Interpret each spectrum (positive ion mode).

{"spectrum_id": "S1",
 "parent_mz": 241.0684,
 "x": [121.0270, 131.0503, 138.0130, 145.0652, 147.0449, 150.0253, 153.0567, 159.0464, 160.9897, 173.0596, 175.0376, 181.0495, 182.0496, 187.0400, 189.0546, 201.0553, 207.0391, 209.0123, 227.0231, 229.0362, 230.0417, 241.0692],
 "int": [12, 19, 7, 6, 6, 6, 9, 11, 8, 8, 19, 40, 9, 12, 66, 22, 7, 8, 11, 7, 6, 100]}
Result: Tentative composition C9H14NaO6+. This scan alone may not settle the call. RT = 2.4 min

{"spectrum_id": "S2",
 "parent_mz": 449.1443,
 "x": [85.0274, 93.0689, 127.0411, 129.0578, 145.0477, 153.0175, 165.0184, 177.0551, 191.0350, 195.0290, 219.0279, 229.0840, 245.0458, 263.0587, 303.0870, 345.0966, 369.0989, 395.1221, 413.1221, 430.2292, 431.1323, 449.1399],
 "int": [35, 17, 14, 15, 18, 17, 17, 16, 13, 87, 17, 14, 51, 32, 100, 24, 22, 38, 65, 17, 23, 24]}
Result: Ion C22H25O10+, likely [M+H]+ of C22H24O10; structure open. (p = 0.79). RT = 2.7 min.
Candidates for C22H24O10 [M+H]+, with the chance of each: COc1ccc(C2CC(=O)c3c(O)cc(OC4OC(C)C(O)C(O)C4O)cc3O2)cc1O 10% | COc1cc(C2CC(=O)c3c(cc(O)cc3OC3OC(C)C(O)C(O)C3O)O2)ccc1O 5% | COc1ccc(C2CC(=O)c3c(O)cc(O)c(C4CC(O)C(O)C(CO)O4)c3O2)cc1O 4% | other 81%
Fragment ions: 85.0274 C4H5O2+ | 93.0689 C7H9+ | 153.0175 C7H5O4+ | 165.0184 C8H5O4+ | 177.0551 C10H9O3+ | 195.0290 C9H7O5+ | 219.0279 C11H7O5+ | 303.0870 C16H15O6+ | 345.0966 C18H17O7+ | 413.1221 C22H21O8+ | 431.1323 C22H23O9+ | 449.1399 C22H25O10+ (precursor)

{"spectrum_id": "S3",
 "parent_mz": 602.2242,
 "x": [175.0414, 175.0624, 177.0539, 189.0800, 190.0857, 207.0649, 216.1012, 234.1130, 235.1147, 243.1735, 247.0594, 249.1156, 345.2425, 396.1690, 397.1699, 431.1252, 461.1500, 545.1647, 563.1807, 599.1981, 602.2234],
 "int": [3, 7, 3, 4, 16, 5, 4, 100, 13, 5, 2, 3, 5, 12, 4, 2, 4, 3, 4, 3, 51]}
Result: Tentative composition C30H36NO12+. (p = 0.65). RT = 2.4 min.
Fragment ions: 190.0857 C11H12NO2+ | 207.0649 C11H11O4+ | 216.1012 C13H14NO2+ | 234.1130 C13H16NO3+ | 243.1735 C17H23O+ | 602.2234 C30H36NO12+ (precursor)

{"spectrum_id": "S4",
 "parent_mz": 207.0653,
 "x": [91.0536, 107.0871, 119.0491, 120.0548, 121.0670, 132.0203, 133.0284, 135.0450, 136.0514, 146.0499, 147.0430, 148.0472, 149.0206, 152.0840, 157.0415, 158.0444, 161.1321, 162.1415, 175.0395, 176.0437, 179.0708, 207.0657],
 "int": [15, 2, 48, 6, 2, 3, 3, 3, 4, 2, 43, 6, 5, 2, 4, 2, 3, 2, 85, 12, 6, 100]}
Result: Ion C11H11O4+, likely [M+H]+ of C11H10O4; structure open. This scan alone may not settle the call. (p = 0.74). RT = 2.6 min.
Fragment ions: 91.0536 C7H7+ | 119.0491 C8H7O+ | 147.0430 C9H7O2+ | 175.0395 C10H7O3+ | 179.0708 C10H11O3+ | 207.0657 C11H11O4+ (precursor)

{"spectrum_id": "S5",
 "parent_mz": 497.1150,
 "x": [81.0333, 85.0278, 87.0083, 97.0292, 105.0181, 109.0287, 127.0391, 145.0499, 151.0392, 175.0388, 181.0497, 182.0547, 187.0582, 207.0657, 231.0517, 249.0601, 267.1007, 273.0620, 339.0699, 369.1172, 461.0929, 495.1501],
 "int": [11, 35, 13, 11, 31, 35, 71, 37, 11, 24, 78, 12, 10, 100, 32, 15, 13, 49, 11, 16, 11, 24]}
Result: Tentative composition C18H25O16+. This scan alone may not settle the call. (p = 0.76). RT = 2.4 min.
Fragment ions: 81.0333 C5H5O+ | 85.0278 C4H5O2+ | 87.0083 C3H3O3+ | 97.0292 C5H5O2+ | 105.0181 C3H5O4+ | 109.0287 C6H5O2+ | 127.0391 C6H7O3+ | 145.0499 C6H9O4+ | 151.0392 C8H7O3+ | 175.0388 C10H7O3+ | 181.0497 C9H9O4+ | 207.0657 C11H11O4+ | 249.0601 C9H13O8+ | 339.0699 C15H15O9+ | 461.0929 C18H21O14+

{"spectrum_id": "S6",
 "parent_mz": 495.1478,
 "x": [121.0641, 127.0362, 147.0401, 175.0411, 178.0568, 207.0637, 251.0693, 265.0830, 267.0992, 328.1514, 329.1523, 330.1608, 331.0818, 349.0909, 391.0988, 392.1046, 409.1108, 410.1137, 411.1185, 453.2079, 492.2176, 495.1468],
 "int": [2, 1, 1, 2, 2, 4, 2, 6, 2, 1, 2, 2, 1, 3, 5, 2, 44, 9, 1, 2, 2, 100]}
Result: Tentatively COc1cc(C=CC(=O)OCC2OC(OC(C)(C)C(=O)O)C(O)C(O)C2O)cc(OC)c1O or a related isomer (C21H28O12, [M+Na]+). Likely class: Cinnamic acids and derivatives. (p = 0.69). RT = 2.7 min.
Candidates for C21H28O12 [M+Na]+, with the chance of each: COc1cc(C=CC(=O)OCC2OC(OC(C)(C)C(=O)O)C(O)C(O)C2O)cc(OC)c1O 69% | other 31%
Fragment ions: 251.0693 C16H11O3+ | 265.0830 C15H14NaO3+ | 349.0909 C17H17O8+ | 391.0988 C17H20NaO9+ | 409.1108 C17H22NaO10+ | 495.1468 C21H28NaO12+ (precursor)

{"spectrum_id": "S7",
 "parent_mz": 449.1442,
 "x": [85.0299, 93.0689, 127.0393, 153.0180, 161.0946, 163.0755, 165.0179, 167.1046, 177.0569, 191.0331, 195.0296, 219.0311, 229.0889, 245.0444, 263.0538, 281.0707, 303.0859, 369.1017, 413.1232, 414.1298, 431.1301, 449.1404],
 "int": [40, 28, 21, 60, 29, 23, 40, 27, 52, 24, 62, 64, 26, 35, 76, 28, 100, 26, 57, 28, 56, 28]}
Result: Ion C22H25O10+, likely [M+H]+ of C22H24O10; structure open. (p = 0.79). RT = 2.7 min.
Candidates for C22H24O10 [M+H]+, with the chance of each: COc1ccc(C2CC(=O)c3c(O)cc(OC4OC(C)C(O)C(O)C4O)cc3O2)cc1O 14% | COc1cc(C2CC(=O)c3c(cc(O)cc3OC3OC(C)C(O)C(O)C3O)O2)ccc1O 9% | COc1ccc(C2CC(=O)c3c(O)cc(O)c(C4CC(O)C(O)C(CO)O4)c3O2)cc1O 5% | other 72%
Fragment ions: 93.0689 C7H9+ | 127.0393 C6H7O3+ | 153.0180 C7H5O4+ | 163.0755 C10H11O2+ | 165.0179 C8H5O4+ | 191.0331 C10H7O4+ | 195.0296 C9H7O5+ | 245.0444 C13H9O5+ | 263.0538 C13H11O6+ | 303.0859 C16H15O6+ | 413.1232 C22H21O8+ | 414.1298 C22H22O8+• | 449.1404 C22H25O10+ (precursor)

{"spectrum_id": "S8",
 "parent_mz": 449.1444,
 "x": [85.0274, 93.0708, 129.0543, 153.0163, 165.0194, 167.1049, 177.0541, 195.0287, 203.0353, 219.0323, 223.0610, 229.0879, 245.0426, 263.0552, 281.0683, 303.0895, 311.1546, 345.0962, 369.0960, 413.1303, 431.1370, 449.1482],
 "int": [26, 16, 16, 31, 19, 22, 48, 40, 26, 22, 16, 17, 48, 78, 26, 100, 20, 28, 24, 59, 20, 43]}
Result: Ion C22H25O10+, likely [M+H]+ of C22H24O10; structure open. RT = 2.7 min

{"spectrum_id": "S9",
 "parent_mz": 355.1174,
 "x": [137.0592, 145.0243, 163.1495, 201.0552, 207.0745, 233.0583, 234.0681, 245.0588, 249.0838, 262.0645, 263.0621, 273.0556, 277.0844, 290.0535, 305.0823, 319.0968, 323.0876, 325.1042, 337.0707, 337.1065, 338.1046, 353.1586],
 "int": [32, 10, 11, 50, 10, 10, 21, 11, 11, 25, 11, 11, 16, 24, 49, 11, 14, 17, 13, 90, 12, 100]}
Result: The ion is C20H19O6+. RT = 2.8 min

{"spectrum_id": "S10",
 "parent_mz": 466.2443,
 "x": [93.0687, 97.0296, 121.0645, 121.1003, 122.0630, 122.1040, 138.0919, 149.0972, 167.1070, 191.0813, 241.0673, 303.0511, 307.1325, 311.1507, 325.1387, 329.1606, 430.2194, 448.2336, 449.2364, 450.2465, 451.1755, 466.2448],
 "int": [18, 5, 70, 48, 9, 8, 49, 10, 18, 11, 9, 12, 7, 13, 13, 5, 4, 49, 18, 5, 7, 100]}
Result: Tentative composition C24H36NO8+. This scan alone may not settle the call. (p = 0.87). RT = 2.4 min.
Candidates for C24H35NO8 [M+H]+, with the chance of each: COCCC(CC1(C(=O)NC(COCc2cccc(OC)c2)CC(=O)O)CCCC1)C(=O)O 7% | O=C(C=CC=CCCCCCOC1OC(CO)C(O)C(O)C1O)NCCc1ccc(O)cc1 (in silico) 6% | COCCC(CC1(C(=O)NC(COCc2ccc(OC)cc2)CC(=O)O)CCCC1)C(=O)O 5% | other 82%
Fragment ions: 121.0645 C8H9O+ | 121.1003 C9H13+ | 138.0919 C8H12NO+ | 167.1070 C10H15O2+ | 329.1606 C16H25O7+ | 448.2336 C24H34NO7+ | 466.2448 C24H36NO8+ (precursor)

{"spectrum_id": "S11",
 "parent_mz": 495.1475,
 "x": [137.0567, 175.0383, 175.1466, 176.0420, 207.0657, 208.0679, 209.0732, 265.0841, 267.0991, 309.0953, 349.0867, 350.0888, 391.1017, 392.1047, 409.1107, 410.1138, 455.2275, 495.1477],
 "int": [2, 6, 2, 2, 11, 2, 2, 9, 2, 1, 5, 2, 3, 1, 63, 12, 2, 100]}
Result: [M+Na]+ of C21H28O12; probably COc1cc(C=CC(=O)OCC2OC(OC(C)(C)C(=O)O)C(O)C(O)C2O)cc(OC)c1O or a near isomer. Likely class: Cinnamic acids and derivatives. (p = 0.70). RT = 2.7 min.
Candidates for C21H28O12 [M+Na]+, with the chance of each: COc1cc(C=CC(=O)OCC2OC(OC(C)(C)C(=O)O)C(O)C(O)C2O)cc(OC)c1O 70% | other 30%
Fragment ions: 175.0383 C10H7O3+ | 207.0657 C11H11O4+ | 265.0841 C15H14NaO3+ | 391.1017 C19H19O9+ | 409.1107 C17H22NaO10+ | 495.1477 C21H28NaO12+ (precursor)

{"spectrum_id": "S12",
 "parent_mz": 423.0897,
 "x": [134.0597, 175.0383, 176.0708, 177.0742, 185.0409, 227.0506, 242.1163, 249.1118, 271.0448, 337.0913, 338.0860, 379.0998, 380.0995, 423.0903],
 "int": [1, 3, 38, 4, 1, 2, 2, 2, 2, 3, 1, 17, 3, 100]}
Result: Tentative composition C17H20NaO11+. RT = 2.4 min

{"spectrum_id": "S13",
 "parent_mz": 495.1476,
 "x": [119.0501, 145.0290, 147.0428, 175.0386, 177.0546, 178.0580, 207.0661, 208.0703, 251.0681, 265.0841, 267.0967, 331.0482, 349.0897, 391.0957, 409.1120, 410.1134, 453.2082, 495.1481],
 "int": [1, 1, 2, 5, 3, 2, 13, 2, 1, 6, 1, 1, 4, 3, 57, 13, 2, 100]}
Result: [M+Na]+ of C21H28O12; probably COc1cc(C=CC(=O)OCC2OC(OC(C)(C)C(=O)O)C(O)C(O)C2O)cc(OC)c1O or a near isomer. (p = 0.71). RT = 2.8 min.
Candidates for C21H28O12 [M+Na]+, with the chance of each: COc1cc(C=CC(=O)OCC2OC(OC(C)(C)C(=O)O)C(O)C(O)C2O)cc(OC)c1O 71% | other 29%
Fragment ions: 175.0386 C10H7O3+ | 177.0546 C10H9O3+ | 265.0841 C15H14NaO3+ | 349.0897 C15H18NaO8+ | 495.1481 C21H28NaO12+ (precursor)

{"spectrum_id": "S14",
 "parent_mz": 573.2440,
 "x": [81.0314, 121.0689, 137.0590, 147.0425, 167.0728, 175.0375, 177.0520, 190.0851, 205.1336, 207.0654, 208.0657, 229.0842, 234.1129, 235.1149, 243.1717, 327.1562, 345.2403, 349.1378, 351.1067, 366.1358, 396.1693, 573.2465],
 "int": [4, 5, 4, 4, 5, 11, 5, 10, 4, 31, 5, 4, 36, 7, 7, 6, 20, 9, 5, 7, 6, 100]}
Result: Tentative composition C29H37N2O10+. This scan alone may not settle the call. (p = 0.73). RT = 2.4 min.
Fragment ions: 137.0590 C8H9O2+ | 167.0728 C12H9N+• | 205.1336 C12H17N2O+ | 207.0654 C11H11O4+ | 234.1129 C13H16NO3+ | 327.1562 C15H23N2O6+ | 349.1378 C17H21N2O6+ | 351.1067 C17H19O8+ | 396.1693 C22H24N2O5+• | 573.2465 C29H37N2O10+ (precursor)

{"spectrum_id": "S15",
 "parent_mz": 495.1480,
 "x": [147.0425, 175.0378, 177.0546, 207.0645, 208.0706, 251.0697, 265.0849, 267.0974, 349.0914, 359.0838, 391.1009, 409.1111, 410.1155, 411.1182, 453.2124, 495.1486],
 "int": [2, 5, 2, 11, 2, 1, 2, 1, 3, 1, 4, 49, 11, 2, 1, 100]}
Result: [M+Na]+ of C21H28O12; probably COc1cc(C=CC(=O)OCC2OC(OC(C)(C)C(=O)O)C(O)C(O)C2O)cc(OC)c1O or a near isomer. Likely class: Cinnamic acids and derivatives. (p = 0.72). RT = 2.8 min.
Candidates for C21H28O12 [M+Na]+, with the chance of each: COc1cc(C=CC(=O)OCC2OC(OC(C)(C)C(=O)O)C(O)C(O)C2O)cc(OC)c1O 72% | other 28%
Fragment ions: 147.0425 C7H8NaO2+ | 207.0645 C11H11O4+ | 349.0914 C17H17O8+ | 495.1486 C21H28NaO12+ (precursor)

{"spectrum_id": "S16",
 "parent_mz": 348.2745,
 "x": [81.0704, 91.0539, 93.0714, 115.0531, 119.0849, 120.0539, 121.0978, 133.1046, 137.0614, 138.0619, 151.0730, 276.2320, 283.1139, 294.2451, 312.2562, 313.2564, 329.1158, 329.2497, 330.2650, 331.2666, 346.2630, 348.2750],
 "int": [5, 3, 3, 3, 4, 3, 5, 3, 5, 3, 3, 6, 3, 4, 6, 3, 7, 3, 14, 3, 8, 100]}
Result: Tentative composition C18H38NO5+. RT = 2.5 min

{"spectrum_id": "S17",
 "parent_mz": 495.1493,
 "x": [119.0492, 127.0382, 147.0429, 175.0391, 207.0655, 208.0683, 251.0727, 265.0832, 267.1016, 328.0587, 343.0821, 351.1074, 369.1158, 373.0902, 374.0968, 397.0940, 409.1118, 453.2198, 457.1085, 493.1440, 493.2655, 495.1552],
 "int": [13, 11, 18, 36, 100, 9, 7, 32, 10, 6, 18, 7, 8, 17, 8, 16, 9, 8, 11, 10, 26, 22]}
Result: Tentative composition C21H28NaO12+. This scan alone may not settle the call. (p = 0.70). RT = 2.5 min.
Candidates for C21H28O12 [M+Na]+, with the chance of each: COc1cc(C=CC(=O)OCC2OC(OC(C)(C)C(=O)O)C(O)C(O)C2O)cc(OC)c1O 23% | other 77%
Fragment ions: 119.0492 C8H7O+ | 127.0382 C6H7O3+ | 175.0391 C10H7O3+ | 207.0655 C11H11O4+ | 251.0727 C7H16NaO8+ | 265.0832 C15H14NaO3+ | 267.1016 C17H15O3+ | 343.0821 C18H15O7+ | 351.1074 C17H19O8+ | 369.1158 C15H22NaO9+

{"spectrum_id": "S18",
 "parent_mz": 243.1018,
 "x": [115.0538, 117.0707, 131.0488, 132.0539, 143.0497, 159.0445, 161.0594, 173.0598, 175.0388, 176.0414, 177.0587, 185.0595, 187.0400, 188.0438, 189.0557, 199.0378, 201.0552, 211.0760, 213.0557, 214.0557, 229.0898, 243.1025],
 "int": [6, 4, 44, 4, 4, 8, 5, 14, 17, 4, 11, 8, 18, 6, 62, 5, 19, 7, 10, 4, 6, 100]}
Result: The ion is C15H15O3+. Likely class: Coumarins and derivatives. (p = 1.00). RT = 2.6 min.
Fragment ions: 115.0538 C9H7+ | 117.0707 C9H9+ | 131.0488 C9H7O+ | 143.0497 C10H7O+ | 159.0445 C10H7O2+ | 161.0594 C10H9O2+ | 173.0598 C11H9O2+ | 175.0388 C10H7O3+ | 185.0595 C12H9O2+ | 201.0552 C12H9O3+ | 211.0760 C14H11O2+ | 243.1025 C15H15O3+ (precursor)

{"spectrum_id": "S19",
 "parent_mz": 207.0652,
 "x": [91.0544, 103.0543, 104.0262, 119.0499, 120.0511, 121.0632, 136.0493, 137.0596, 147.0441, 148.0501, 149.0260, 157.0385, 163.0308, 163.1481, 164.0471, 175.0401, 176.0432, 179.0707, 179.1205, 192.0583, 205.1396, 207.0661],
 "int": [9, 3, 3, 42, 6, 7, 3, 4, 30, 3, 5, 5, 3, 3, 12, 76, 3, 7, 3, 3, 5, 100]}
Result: The ion is C11H11O4+. This scan alone may not settle the call. (p = 0.97). RT = 2.8 min.
Fragment ions: 91.0544 C7H7+ | 103.0543 C8H7+ | 119.0499 C8H7O+ | 137.0596 C8H9O2+ | 147.0441 C9H7O2+ | 164.0471 C9H8O3+• | 179.0707 C10H11O3+ | 207.0661 C11H11O4+ (precursor)

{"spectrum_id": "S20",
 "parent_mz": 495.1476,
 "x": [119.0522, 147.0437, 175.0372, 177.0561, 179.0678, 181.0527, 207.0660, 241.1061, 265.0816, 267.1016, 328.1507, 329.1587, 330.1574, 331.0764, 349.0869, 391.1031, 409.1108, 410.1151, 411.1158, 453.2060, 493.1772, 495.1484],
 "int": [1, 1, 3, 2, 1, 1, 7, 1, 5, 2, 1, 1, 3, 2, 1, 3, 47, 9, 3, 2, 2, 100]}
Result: Tentatively COc1cc(C=CC(=O)OCC2OC(OC(C)(C)C(=O)O)C(O)C(O)C2O)cc(OC)c1O or a related isomer (C21H28O12, [M+Na]+). Likely class: Cinnamic acids and derivatives. (p = 0.69). RT = 2.7 min.
Candidates for C21H28O12 [M+Na]+, with the chance of each: COc1cc(C=CC(=O)OCC2OC(OC(C)(C)C(=O)O)C(O)C(O)C2O)cc(OC)c1O 69% | other 31%
Fragment ions: 175.0372 C8H8NaO3+ | 207.0660 C11H11O4+ | 267.1016 C17H15O3+ | 391.1031 C19H19O9+ | 409.1108 C17H22NaO10+ | 495.1484 C21H28NaO12+ (precursor)

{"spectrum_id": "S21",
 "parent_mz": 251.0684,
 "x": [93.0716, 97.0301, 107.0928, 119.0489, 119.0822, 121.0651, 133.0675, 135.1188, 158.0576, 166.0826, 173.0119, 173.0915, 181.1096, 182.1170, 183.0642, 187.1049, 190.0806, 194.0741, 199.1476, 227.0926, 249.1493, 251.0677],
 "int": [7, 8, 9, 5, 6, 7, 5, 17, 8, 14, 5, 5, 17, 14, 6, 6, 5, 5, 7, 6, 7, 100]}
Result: Fragments with one fitting formula: 173.0915 C7H13N2O3+, 121.0651 C8H9O+. RT = 2.6 min

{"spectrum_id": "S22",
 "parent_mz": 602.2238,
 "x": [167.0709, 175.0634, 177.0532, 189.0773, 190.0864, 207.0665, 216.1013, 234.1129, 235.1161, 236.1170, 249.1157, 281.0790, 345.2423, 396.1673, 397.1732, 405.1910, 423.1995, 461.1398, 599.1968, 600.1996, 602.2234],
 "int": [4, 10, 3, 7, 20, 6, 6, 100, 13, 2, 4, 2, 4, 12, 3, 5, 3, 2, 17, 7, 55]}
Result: Tentative composition C30H36NO12+. (p = 0.65). RT = 2.3 min.
Fragment ions: 167.0709 C9H11O3+ | 190.0864 C11H12NO2+ | 216.1013 C13H14NO2+ | 234.1129 C13H16NO3+ | 405.1910 C22H29O7+ | 602.2234 C30H36NO12+ (precursor)

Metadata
Species: Citrus sinensis
Mass spectrometer: maXis 4G
Preparation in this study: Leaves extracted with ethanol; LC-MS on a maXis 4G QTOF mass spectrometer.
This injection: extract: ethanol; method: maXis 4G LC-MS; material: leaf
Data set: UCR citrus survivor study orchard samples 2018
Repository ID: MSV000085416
